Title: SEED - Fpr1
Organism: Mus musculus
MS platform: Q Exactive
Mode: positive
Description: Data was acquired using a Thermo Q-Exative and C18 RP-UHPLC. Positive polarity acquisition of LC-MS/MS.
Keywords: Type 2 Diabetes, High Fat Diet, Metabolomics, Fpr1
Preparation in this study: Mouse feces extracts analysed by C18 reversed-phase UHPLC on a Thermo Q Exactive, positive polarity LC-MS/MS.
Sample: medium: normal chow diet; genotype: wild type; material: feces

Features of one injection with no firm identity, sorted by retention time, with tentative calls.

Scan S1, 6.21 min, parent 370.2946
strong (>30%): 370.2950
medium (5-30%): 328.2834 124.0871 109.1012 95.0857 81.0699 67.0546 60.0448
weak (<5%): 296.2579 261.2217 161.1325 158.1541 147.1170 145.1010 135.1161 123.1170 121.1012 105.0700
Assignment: Best ion formula, uncertain: C21H40NO4+. (p = 0.57)

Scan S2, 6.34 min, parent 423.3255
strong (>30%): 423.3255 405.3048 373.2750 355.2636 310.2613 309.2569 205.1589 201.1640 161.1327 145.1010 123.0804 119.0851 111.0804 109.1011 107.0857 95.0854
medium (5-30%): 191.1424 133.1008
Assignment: Best ion formula, uncertain: C29H43O2+. Possibly formed in the source. (p = 0.71)

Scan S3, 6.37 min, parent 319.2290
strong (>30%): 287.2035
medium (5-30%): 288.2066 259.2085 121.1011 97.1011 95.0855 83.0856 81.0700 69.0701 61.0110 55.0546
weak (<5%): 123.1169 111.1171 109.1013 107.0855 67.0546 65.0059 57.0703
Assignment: Ranked ion formulas (unconfirmed): C17H35O3S+ (score 0.74, explains 95%). If right, neutral C17H34O3S, [M+H]+. Losses from the precursor: CH4O to 287.2035. By mass alone: 97.1011 C7H13+, 83.0856 C6H11+, 69.0701 C5H9+.

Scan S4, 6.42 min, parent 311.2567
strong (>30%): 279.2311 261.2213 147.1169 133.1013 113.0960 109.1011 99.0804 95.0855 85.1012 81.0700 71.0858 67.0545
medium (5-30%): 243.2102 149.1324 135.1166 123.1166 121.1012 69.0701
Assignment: Tentatively the lipid FA 18:2;O methyl ester (C19H34O3, [M+H]+). (p = 0.65)

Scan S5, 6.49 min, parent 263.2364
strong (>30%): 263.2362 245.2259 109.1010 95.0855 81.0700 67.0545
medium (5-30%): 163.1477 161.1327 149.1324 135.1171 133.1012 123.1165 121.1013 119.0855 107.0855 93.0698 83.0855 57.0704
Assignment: Composition C18H31O+; not identified further. Class: Fatty Acyls. (p = 1.00)

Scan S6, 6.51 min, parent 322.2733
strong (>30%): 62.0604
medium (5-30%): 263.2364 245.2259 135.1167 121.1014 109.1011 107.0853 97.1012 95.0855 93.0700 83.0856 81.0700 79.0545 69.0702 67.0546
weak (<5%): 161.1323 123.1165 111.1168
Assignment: Tentatively the lipid NAE 18:3 (C20H35NO2, [M+H]+). (p = 0.96)

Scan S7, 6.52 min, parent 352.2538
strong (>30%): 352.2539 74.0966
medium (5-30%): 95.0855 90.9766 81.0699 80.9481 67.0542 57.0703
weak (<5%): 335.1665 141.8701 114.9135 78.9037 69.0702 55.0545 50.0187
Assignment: By mass alone: 81.0699 C6H9+, 74.0966 C4H12N+, 57.0703 C4H9+.

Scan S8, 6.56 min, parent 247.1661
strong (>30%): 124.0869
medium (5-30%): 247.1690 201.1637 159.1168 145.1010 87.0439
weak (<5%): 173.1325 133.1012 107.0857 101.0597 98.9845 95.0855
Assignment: Best ion formula, uncertain: C16H23O2+.
